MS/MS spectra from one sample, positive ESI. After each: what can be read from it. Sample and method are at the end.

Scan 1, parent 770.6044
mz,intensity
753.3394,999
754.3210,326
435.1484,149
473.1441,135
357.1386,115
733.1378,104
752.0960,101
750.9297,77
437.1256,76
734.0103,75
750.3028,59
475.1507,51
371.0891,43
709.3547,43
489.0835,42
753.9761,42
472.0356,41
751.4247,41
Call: Tentative composition C44H85NO7P+. Some main peaks are unassigned, so the spectrum may be mixed. Elutes at 300 s.

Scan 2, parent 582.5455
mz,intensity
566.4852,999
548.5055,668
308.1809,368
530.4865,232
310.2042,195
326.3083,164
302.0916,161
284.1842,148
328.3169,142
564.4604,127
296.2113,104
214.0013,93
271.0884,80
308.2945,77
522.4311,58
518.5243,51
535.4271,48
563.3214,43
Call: Tentative composition C36H72NO4+. Some main peaks are unassigned, so the spectrum may be mixed. Elutes at 764 s.

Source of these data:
Species: Fungi
Acquired on: amaZon X
Study design: Crude extracts of many fungal strains isolated from plant root endosphere were profiled by UPLC-ESI-MS/MS for chemotaxonomy. Each run is a different strain in pure culture.
Preparation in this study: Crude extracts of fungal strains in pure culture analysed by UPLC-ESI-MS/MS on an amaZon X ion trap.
Run details: method: UPLC-ESI-MS/MS, amaZon X; material: crude extract of pure fungal culture; setting: root endosphere isolate
Project: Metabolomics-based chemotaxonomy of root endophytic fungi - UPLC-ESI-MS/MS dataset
Keywords: Endophytes, Fungi
